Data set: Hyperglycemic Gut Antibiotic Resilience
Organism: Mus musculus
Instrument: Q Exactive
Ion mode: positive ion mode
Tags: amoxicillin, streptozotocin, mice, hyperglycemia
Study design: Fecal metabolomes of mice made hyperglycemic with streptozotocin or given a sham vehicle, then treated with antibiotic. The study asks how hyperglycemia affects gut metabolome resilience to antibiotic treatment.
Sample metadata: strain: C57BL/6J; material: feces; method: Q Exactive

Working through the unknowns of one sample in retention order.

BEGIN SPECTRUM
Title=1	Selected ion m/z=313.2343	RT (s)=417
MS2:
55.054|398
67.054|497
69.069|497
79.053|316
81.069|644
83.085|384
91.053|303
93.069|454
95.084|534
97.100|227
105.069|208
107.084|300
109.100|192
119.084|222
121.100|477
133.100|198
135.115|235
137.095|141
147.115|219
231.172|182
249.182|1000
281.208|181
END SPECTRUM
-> Tentatively dimethyl (E)-hexadec-7-enedioate, COC(=O)CCCCCC=CCCCCCCCC(=O)OC or a related isomer (C18H32O4, [M+H]+).
Structure candidates for C18H32O4 [M+H]+, most likely first: dimethyl (E)-hexadec-7-enedioate, COC(=O)CCCCCC=CCCCCCCCC(=O)OC 0.35 | other 0.65
Peak formulas, by exact mass: 55.054: C4H7+ | 67.054: C5H7+ | 69.069: C5H9+ | 79.053: C6H7+ | 81.069: C6H9+ | 83.085: C6H11+ | 91.053: C7H7+ | 93.069: C7H9+ | 95.084: C7H11+ | 97.100: C7H13+ | 105.069: C8H9+ | 107.084: C8H11+ | 109.100: C8H13+ | 119.084: C9H11+ | 121.100: C9H13+ | 133.100: C10H13+ | 135.115: C10H15+ | 137.095: C9H13O+ | 147.115: C11H15+ | 231.172: C16H23O+ | 249.182: C16H25O2+ | 281.208: C17H29O3+

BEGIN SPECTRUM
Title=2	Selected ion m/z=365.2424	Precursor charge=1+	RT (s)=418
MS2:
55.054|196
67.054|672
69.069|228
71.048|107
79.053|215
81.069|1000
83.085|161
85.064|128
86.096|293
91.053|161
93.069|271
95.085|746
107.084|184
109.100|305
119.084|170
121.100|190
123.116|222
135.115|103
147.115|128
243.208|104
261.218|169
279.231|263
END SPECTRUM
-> Ranked ion formulas (unconfirmed): C20H33N2O4+ (100% of fragment height). Small ions: 86.096 C5H12N+, 83.085 C6H11+, 69.069 C5H9+, 55.054 C4H7+. Possible markers: 86.096 (leucine or isoleucine immonium).

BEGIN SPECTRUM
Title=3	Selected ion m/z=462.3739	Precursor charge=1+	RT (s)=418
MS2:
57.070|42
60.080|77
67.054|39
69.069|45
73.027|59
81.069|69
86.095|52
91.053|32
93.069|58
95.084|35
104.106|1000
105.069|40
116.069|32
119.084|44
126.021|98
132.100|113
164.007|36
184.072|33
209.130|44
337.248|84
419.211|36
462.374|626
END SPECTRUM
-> Ranked ion formulas (unconfirmed): C25H53NO4P+ (87% of fragment height); C25H52NO6+ (87% of fragment height). Small ions: 104.106 C5H14NO+, 86.095 C5H12N+, 73.027 C3H5O2+, 60.080 C3H10N+. Possible markers: 104.106 (choline).
